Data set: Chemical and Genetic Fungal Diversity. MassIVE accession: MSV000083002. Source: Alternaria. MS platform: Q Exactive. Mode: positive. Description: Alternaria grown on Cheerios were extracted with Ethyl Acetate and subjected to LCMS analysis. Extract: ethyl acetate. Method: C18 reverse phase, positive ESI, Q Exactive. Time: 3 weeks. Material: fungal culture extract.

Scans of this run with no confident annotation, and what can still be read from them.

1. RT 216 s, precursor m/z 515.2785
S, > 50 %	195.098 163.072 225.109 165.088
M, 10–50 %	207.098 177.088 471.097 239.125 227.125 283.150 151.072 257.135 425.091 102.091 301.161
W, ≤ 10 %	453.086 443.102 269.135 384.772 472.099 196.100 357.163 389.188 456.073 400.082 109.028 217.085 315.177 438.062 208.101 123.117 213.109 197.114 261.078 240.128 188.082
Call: Low-mass fragments fit 102.091 C5H12NO+. No formula scored well. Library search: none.

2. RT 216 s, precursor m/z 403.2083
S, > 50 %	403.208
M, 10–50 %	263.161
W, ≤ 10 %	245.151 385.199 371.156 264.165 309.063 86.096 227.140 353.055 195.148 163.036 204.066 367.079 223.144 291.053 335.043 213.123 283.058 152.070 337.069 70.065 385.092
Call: Likely formula C21H32O6 ([M+Na]+, ion C21H32NaO6+). A better scan would help confirm this.
Peak assignments: 403.208 precursor; 263.161 C14H24NaO3+; 245.151 C14H22NaO2+; 227.140 C14H20NaO+; 163.036 C7H8NaO3+
Possible structures for C21H32O6 [M+Na]+ (probability): 0.11 Tricycloalterfurene C, CC(=CC1CC2(C)OC3=C(CC2O1)C(=O)CCC3O)CCC(O)C(C)(C)O; 0.11 Tricycloalterfurene D, CC(=CC1CC2(C)OC3=C(CC2O1)C(=O)C(O)CC3)CCC(O)C(C)(C)O; 0.05 CC1CC(=O)C2=C(O1)OC1(C)CCC3(O)C(C)(C)C(O)CC(O)C3(C)C1C2; 0.73 not listed

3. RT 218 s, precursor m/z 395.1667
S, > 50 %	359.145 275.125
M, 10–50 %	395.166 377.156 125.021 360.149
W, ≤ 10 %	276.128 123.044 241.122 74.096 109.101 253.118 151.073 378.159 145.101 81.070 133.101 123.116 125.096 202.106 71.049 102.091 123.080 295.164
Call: Likely formula C18H28O8 ([M+Na]+, ion C18H28NaO8+).
Peak assignments: 395.166 precursor; 377.156 C18H26NaO7+ (H2O lost); 275.125 C14H20NaO4+; 125.021 C4H6NaO3+; 123.044 C7H7O2+

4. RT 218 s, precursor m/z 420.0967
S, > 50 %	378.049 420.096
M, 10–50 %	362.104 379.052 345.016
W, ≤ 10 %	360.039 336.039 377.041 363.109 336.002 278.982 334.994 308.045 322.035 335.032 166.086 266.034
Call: Likely iron adduct ion: FeC18H24N2O6+.

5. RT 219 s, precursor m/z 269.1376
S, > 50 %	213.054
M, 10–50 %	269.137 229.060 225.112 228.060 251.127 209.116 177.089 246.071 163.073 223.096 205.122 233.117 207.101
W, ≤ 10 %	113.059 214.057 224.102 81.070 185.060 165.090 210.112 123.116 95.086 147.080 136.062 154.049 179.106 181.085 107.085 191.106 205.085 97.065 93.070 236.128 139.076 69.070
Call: The ion is C14H21O5+. A better scan would help confirm this. Some main peaks are unassigned, so the spectrum may be mixed.

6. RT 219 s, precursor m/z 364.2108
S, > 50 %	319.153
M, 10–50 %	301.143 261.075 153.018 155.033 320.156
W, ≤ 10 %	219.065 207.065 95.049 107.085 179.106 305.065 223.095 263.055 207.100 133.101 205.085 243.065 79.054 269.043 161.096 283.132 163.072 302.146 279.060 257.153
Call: Likely formula C20H26O5 ([M+NH4]+, ion C20H30NO5+).
Peak assignments: 319.153 C18H23O5+ (C2H7N lost); 301.143 C18H21O4+ (C2H9NO lost); 223.095 C12H15O4+; 219.065 C12H11O4+; 207.100 C12H15O3+; 207.065 C11H11O4+; 205.085 C12H13O3+; 179.106 C11H15O2+; 155.033 C7H7O4+; 153.018 C7H5O4+; 133.101 C10H13+; 107.085 C8H11+; 95.049 C6H7O+

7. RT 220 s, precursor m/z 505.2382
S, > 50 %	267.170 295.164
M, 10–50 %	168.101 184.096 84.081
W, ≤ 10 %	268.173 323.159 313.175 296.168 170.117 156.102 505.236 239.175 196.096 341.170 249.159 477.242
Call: Tentative formulas, best first: C22H37N2O11+ (89% of fragment height); C23H41N2O6S2+ (100% of fragment height). Top candidate: [M+H]+ of C22H36N2O11. Under C22H37N2O11+: peaks explained: 323.159 C16H23N2O5+, 313.175 C15H25N2O5+, 295.164 C15H23N2O4+, 267.170 C14H23N2O3+, 184.096 C9H14NO3+, 170.117 C9H16NO2+, 168.101 C9H14NO2+, 156.102 C8H14NO2+, 84.081 C5H10N+. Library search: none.

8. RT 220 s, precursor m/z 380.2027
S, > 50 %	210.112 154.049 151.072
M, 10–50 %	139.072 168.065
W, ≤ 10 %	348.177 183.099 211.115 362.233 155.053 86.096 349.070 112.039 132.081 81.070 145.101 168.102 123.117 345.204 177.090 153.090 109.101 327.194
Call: Low-mass fragments fit 168.065 C8H10NO3+, 154.049 C7H8NO3+. No formula scored well. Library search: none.

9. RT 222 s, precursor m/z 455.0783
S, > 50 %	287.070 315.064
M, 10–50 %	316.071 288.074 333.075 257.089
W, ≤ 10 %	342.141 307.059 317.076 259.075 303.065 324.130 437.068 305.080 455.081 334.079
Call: No formula scored well. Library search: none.

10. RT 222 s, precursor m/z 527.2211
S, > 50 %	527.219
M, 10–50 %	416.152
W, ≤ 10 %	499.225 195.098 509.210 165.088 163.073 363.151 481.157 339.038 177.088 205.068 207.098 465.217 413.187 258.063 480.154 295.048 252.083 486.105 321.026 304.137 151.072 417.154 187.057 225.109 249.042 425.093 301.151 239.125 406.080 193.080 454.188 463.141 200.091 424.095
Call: Mass differences fit H2O to 509.210. No formula scored well. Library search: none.

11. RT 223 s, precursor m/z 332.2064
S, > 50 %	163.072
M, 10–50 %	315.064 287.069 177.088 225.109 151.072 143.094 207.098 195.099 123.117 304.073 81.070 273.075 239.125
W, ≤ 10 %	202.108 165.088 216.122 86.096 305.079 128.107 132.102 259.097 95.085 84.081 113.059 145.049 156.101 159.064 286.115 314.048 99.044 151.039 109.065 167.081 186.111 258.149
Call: Ion formula probably C16H30NO6+. This ion alone may not settle the call.

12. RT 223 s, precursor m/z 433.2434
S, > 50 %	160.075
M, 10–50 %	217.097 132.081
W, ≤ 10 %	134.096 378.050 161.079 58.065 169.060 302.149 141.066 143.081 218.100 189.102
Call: Ion formula probably C22H33N4O5+.
Peak assignments: 217.097 C12H13N2O2+; 160.075 C10H10NO+; 134.096 C9H12N+; 132.081 C9H10N+
Possible structures for C22H32N4O5 [M+H]+ (probability): 0.22 CC(C)CC1NC(=O)C(C)N(C)C(=O)CNC(=O)C(C(O)c2ccccc2)N(C)C1=O; 0.78 not listed

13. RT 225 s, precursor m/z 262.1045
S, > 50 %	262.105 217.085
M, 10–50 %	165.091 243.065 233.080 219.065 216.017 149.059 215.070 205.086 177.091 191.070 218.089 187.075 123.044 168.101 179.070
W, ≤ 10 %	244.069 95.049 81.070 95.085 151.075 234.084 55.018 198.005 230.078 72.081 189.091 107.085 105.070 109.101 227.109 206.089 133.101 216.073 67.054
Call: Ion formula probably C12H17NNaO4+. A better scan would help confirm this.

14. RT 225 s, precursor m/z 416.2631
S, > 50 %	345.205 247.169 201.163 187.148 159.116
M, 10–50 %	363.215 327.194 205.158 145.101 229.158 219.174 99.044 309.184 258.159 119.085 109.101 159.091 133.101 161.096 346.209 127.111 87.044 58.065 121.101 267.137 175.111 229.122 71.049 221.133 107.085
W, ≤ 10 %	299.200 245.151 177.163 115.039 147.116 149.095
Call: Likely formula C21H34O7 ([M+NH4]+, ion C21H38NO7+).
Peak assignments: 363.215 C21H31O5+ (2 H2O + NH3 lost); 345.205 C21H29O4+ (H9NO3 lost); 327.194 C21H27O3+ (H11NO4 lost); 299.200 C20H27O2+; 219.174 C15H23O+; 205.158 C14H21O+; 201.163 C15H21+; 187.148 C14H19+; 177.163 C13H21+; 175.111 C12H15O+; 161.096 C11H13O+; 159.116 C12H15+; 149.095 C10H13O+; 147.116 C11H15+; 145.101 C11H13+; 133.101 C10H13+; 127.111 C8H15O+; 121.101 C9H13+; 119.085 C9H11+; 115.039 C5H7O3+; 109.101 C8H13+; 107.085 C8H11+; 99.044 C5H7O2+; 87.044 C4H7O2+; 71.049 C4H7O+

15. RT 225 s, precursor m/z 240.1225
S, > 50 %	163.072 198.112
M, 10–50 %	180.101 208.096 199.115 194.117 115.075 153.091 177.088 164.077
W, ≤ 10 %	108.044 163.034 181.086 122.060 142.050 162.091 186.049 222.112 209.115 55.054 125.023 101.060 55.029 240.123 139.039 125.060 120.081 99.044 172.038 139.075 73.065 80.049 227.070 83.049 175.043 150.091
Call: Likely formula C12H17NO4 ([M+H]+, ion C12H18NO4+).
Peak assignments: 240.123 precursor; 222.112 C12H16NO3+ (H2O lost); 208.096 C11H14NO3+ (CH4O lost); 198.112 C10H16NO3+ (C2H2O lost); 194.117 C11H16NO2+ (CH2O2 lost); 181.086 C10H13O3+ (C2H5NO lost); 180.101 C10H14NO2+ (C2H4O2 lost); 162.091 C10H12NO+ (C2H6O3 lost); 153.091 C9H13O2+ (C3H5NO2 lost); 142.050 C6H8NO3+ (C6H10O lost); 125.023 C6H5O3+; 122.060 C7H8NO+; 115.075 C6H11O2+; 108.044 C6H6NO+; 101.060 C5H9O2+; 55.054 C4H7+

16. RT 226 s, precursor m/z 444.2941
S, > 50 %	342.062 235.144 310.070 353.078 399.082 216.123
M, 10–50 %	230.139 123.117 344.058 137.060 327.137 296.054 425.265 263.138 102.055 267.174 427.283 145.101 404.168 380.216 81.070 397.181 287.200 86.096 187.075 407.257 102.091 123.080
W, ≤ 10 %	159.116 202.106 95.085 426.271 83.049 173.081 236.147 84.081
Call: Ion formula probably C23H42NO7+. The call may need more than this one scan. Some main peaks are unassigned, so the spectrum may be mixed.
